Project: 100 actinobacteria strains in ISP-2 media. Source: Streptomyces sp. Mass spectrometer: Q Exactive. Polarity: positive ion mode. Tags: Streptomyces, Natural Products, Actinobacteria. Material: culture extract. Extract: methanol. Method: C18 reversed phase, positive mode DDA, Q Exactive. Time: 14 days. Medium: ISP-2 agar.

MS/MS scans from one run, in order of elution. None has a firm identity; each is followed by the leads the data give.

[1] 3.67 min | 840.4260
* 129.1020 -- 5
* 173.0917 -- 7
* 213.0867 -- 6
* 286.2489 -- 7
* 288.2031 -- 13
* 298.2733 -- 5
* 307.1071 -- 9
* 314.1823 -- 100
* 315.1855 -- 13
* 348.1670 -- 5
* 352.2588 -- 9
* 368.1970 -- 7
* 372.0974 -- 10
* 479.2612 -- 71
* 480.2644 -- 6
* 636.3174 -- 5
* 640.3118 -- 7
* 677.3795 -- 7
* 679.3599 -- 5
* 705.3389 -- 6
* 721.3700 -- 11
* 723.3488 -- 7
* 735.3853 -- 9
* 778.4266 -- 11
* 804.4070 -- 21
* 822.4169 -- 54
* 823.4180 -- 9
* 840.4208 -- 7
Mass differences fit H2O to 822.4169, 2 H2O to 804.4070. Fragments with one fitting formula: 173.0917 C7H13N2O3+.

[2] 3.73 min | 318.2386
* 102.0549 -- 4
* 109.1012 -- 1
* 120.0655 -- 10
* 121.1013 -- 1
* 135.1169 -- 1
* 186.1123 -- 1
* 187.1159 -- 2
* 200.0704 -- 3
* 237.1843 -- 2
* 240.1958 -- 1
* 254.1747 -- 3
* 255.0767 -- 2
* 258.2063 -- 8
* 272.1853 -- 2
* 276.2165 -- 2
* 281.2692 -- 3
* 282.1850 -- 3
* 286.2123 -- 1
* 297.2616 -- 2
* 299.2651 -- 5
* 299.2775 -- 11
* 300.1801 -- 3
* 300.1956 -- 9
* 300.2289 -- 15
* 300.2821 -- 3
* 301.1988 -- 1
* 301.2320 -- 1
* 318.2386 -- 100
Ion formula C18H33NNaO2+; adduct and structure open. This ion alone may not settle the call.

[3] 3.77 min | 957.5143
* 201.0981 -- 4 (C7H13N4O3+)
* 288.2029 -- 17 (C12H26N5O3+)
* 314.1821 -- 100
* 315.1857 -- 7
* 366.1769 -- 3
* 479.2613 -- 94
* 480.2644 -- 11
C44H69N12O12+; most likely C22H34N6O6 as [2M+H]+. No structure assigned. This ion alone may not settle the call.

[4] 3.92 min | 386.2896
* 102.0548 -- 3 (C4H8NO2+)
* 109.1010 -- 2
* 120.0655 -- 5 (C4H10NO3+)
* 122.0964 -- 3 (C8H12N+)
* 124.1120 -- 4 (C8H14N+)
* 148.0602 -- 3 (C5H10NO4+)
* 154.0862 -- 2 (C8H12NO2+)
* 204.0686 -- 3
* 235.1691 -- 4
* 239.1615 -- 2
* 275.2367 -- 9 (C19H31O+)
* 279.1931 -- 2
* 299.1824 -- 2
* 304.2630 -- 4 (C20H34NO+)
* 305.2086 -- 4
* 306.2115 -- 3
* 323.2189 -- 2
* 332.2580 -- 5 (C21H34NO2+)
* 350.2341 -- 4
* 350.2688 -- 16 (C21H36NO3+)
* 350.3014 -- 2
* 351.2719 -- 2
* 368.1953 -- 3
* 368.2456 -- 3
* 368.2794 -- 47 (C21H38NO4+)
* 368.3146 -- 11
* 369.2825 -- 4
* 386.2899 -- 100 (precursor)
C21H40NO5+; most likely C21H39NO5 as [M+H]+. No structure assigned.

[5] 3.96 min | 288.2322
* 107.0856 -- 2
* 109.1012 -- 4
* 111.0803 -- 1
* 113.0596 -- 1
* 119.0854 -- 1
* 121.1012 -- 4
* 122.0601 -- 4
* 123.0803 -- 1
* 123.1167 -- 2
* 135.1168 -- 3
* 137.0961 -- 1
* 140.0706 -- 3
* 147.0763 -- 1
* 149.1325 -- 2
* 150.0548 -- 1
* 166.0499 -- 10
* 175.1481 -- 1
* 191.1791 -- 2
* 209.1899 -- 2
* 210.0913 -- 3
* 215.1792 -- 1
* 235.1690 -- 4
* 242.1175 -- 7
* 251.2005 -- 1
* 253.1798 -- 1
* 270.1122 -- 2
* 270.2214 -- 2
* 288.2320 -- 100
Ion formula probably C19H30NO+.

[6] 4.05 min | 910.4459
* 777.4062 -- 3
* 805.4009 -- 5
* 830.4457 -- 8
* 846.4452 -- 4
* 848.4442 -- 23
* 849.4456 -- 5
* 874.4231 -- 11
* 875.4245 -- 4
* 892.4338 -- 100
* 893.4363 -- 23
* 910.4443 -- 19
Mass differences fit H2O to 892.4338, 2 H2O to 874.4231.

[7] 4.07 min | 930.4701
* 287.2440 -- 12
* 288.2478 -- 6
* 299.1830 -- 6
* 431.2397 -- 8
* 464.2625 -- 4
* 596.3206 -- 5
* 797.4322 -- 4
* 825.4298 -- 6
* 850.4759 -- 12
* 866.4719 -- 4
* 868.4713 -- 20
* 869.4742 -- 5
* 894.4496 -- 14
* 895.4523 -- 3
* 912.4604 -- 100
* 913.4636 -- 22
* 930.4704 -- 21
Mass differences fit H2O to 912.4604, 2 H2O to 894.4496.

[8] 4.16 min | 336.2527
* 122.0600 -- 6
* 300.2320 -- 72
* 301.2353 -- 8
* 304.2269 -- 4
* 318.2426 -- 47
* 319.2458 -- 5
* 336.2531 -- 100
Ion formula probably C18H35NNaO3+. This ion alone may not settle the call.
